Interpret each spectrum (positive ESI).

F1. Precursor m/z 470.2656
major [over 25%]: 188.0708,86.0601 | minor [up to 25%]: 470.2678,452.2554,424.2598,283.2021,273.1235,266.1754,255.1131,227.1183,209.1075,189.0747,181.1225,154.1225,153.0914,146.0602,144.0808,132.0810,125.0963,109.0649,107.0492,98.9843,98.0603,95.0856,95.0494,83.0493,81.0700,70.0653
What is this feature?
C26H36N3O5+; most likely C26H35N3O5 as [M+H]+. No structure assigned. Observed at 275 s.
Annotated peaks: 470.2678 C26H36N3O5+ precursor | 452.2554 C26H34N3O4+ | 424.2598 C25H34N3O3+ | 283.2021 C15H27N2O3+ | 273.1235 C15H17N2O3+ | 266.1754 C15H24NO3+ | 255.1131 C15H15N2O2+ | 227.1183 C14H15N2O+ | 209.1075 C14H13N2+ | 188.0708 C11H10NO2+ | 181.1225 C11H17O2+ | 154.1225 C9H16NO+ | 153.0914 C9H13O2+ | 146.0602 C9H8NO+ | 144.0808 C10H10N+ | 132.0810 C9H10N+ | 125.0963 C8H13O+ | 109.0649 C7H9O+ | 107.0492 C7H7O+ | 98.0603 C5H8NO+ | 95.0856 C7H11+ | 95.0494 C6H7O+ | 86.0601 C4H8NO+ | 83.0493 C5H7O+ | 81.0700 C6H9+ | 70.0653 C4H8N+

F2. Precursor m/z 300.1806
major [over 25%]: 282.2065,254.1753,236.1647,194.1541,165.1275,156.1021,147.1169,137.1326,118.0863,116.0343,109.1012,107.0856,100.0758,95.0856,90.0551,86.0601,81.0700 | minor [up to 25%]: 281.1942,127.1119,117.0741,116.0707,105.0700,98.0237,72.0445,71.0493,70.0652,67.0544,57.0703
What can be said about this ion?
Ion formula C15H26NO5+; adduct and structure open. Observed at 285 s.
Annotated peaks: 254.1753 C14H24NO3+ | 236.1647 C14H22NO2+ | 194.1541 C12H20NO+ | 165.1275 C11H17O+ | 156.1021 C8H14NO2+ | 147.1169 C11H15+ | 137.1326 C10H17+ | 127.1119 C8H15O+ | 118.0863 C5H12NO2+ | 116.0707 C5H10NO2+ | 116.0343 C4H6NO3+ | 109.1012 C8H13+ | 107.0856 C8H11+ | 105.0700 C8H9+ | 100.0758 C5H10NO+ | 98.0237 C4H4NO2+ | 95.0856 C7H11+ | 90.0551 C3H8NO2+ | 86.0601 C4H8NO+ | 81.0700 C6H9+ | 72.0445 C3H6NO+ | 71.0493 C4H7O+ | 70.0652 C4H8N+ | 67.0544 C5H7+ | 57.0703 C4H9+

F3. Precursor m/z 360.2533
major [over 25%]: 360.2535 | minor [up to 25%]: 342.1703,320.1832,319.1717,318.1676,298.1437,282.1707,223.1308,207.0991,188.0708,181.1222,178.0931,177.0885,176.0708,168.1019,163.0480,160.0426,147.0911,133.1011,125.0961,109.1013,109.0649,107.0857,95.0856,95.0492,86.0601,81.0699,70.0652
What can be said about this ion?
Ion formula probably C22H34NO3+. Observed at 276 s.

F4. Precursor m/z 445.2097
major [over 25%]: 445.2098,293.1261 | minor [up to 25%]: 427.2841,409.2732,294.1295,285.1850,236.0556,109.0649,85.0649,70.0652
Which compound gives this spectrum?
Low-mass fragments fit 109.0649 C7H9O+, 70.0652 C4H8N+. Observed at 285 s.

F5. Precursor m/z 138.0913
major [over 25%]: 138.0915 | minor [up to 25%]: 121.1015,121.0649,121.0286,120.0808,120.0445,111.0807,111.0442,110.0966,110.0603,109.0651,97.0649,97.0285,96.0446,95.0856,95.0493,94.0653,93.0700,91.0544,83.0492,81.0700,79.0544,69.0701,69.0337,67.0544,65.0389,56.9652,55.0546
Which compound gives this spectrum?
Ion formula C8H12NO+; adduct and structure open. Observed at 284 s.
Annotated peaks: 138.0915 C8H12NO+ precursor | 121.0649 C8H9O+ | 120.0808 C8H10N+ | 111.0807 C7H11O+ | 110.0966 C7H12N+ | 110.0603 C6H8NO+ | 109.0651 C7H9O+ | 97.0649 C6H9O+ | 96.0446 C5H6NO+ | 95.0856 C7H11+ | 95.0493 C6H7O+ | 94.0653 C6H8N+ | 93.0700 C7H9+ | 91.0544 C7H7+ | 83.0492 C5H7O+ | 81.0700 C6H9+ | 79.0544 C6H7+ | 69.0701 C5H9+ | 69.0337 C4H5O+ | 67.0544 C5H7+ | 65.0389 C5H5+ | 55.0546 C4H7+

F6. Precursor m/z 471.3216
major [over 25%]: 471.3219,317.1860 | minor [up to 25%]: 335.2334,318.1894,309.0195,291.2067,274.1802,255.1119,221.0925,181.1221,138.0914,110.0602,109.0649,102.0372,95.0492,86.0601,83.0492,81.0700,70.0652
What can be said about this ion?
C28H43N2O4+; most likely C28H42N2O4 as [M+H]+. No structure assigned. Observed at 280 s.
Annotated peaks: 471.3219 C28H43N2O4+ precursor | 317.1860 C18H25N2O3+ | 291.2067 C17H27N2O2+ | 274.1802 C17H24NO2+ | 138.0914 C8H12NO+ | 109.0649 C7H9O+ | 86.0601 C4H8NO+ | 70.0652 C4H8N+
Candidates for C28H42N2O4 [M+H]+, with the chance of each: [4-[5-(4-butoxybutoxy)pyrimidin-2-yl]phenyl] decanoate, CCCCCCCCCC(=O)Oc1ccc(-c2ncc(OCCCCOCCCC)cn2)cc1 10% | none of these 90%

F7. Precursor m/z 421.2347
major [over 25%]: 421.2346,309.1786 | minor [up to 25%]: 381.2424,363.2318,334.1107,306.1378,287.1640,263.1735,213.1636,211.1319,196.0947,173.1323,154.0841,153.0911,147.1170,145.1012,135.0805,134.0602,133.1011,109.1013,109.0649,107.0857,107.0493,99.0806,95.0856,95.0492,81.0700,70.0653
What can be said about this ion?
Low-mass fragments fit 173.1323 C13H17+, 153.0911 C9H13O2+, 147.1170 C11H15+, 135.0805 C9H11O+, 133.1011 C10H13+, 109.1013 C8H13+, 109.0649 C7H9O+, 107.0857 C8H11+, 107.0493 C7H7O+, 99.0806 C6H11O+, 95.0856 C7H11+, 95.0492 C6H7O+, 81.0700 C6H9+, 70.0653 C4H8N+. Often a marker: 70.0653 (proline immonium); isomers are possible. Observed at 283 s.

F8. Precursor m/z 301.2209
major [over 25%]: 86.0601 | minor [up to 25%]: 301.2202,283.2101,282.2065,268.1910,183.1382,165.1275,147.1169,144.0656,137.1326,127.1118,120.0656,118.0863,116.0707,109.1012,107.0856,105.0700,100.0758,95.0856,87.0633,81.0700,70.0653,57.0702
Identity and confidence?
Low-mass fragments fit 127.1118 C8H15O+, 118.0863 C5H12NO2+, 109.1012 C8H13+, 100.0758 C5H10NO+, 95.0856 C7H11+, 86.0601 C4H8NO+, 81.0700 C6H9+. Observed at 279 s.

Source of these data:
Study organism: Alternaria
Mass spectrometer: Q Exactive
Sample: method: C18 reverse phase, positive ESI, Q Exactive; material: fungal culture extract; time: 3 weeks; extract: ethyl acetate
Project: Chemical and Genetic Fungal Diversity
Accession: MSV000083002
